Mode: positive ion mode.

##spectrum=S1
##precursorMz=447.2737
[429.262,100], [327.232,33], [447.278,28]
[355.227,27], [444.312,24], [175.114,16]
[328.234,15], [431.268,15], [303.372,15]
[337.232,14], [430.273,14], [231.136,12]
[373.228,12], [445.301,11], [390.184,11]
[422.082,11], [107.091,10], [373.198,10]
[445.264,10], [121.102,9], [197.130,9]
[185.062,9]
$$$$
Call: Tentative composition C26H39O6+. tR 440 s.

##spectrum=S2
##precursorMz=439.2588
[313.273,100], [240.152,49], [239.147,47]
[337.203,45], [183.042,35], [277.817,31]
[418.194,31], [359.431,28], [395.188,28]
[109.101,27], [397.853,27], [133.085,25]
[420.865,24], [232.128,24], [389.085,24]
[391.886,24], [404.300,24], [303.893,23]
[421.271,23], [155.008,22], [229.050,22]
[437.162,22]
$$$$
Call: By mass alone: 109.101 C8H13+. tR 531 s.

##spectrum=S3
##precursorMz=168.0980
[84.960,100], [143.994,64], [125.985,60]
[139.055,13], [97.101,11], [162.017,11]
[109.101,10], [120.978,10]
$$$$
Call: By mass alone: 109.101 C8H13+, 97.101 C7H13+. tR 539 s.

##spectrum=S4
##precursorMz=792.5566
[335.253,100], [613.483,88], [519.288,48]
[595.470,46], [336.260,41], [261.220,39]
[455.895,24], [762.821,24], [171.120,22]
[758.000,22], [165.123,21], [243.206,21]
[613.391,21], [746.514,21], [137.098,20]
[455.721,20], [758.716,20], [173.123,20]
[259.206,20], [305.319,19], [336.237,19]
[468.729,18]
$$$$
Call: Mass differences fit C2H6O to 746.514. By mass alone: 165.123 C6H17N2O3+. tR 728 s.

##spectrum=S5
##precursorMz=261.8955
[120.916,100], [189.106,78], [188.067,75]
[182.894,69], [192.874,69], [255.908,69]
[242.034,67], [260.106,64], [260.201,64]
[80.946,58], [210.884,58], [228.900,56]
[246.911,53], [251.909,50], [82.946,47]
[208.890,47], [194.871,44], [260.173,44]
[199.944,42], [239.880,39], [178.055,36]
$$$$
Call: Likely inorganic or metal-containing ion. tR 762 s.

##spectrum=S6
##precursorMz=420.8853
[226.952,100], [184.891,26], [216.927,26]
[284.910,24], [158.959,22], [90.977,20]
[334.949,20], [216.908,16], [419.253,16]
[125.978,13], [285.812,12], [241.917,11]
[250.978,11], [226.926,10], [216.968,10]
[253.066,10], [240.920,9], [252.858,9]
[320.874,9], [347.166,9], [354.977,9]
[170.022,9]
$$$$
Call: Likely inorganic or metal-containing ion. tR 854 s.

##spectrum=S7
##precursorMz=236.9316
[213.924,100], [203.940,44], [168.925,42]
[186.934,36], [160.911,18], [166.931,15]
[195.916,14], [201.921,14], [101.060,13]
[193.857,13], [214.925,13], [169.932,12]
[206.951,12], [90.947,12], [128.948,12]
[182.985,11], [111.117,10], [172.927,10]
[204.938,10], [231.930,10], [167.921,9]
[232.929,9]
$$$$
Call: Tentative composition C9HClF2KO+. Much of the strong signal is not assigned to this ion. tR 900 s.

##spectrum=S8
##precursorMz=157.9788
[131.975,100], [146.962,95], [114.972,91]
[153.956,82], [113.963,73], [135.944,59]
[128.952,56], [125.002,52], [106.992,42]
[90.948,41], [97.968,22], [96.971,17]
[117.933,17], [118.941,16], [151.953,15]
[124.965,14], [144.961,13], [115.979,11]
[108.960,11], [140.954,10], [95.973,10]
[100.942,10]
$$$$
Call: Likely inorganic or metal-containing ion. tR 900 s.

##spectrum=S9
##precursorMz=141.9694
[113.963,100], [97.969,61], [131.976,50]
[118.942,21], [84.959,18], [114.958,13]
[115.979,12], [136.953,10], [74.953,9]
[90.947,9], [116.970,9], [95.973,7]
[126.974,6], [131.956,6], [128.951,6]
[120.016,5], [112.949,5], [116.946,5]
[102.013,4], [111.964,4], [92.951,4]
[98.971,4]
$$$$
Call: Likely inorganic or metal-containing ion. tR 901 s.

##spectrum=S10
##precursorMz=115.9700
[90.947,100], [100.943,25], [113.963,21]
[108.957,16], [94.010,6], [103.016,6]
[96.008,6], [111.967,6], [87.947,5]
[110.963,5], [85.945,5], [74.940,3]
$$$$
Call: Likely inorganic or metal-containing ion. tR 902 s.

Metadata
Organism or sample type: Citrus sinensis
Acquired on: maXis 4G
Preparation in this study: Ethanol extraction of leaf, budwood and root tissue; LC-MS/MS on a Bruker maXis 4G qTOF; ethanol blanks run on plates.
This injection: strain: Hamlin scion; extract: ethanol; material: Leaf
Title: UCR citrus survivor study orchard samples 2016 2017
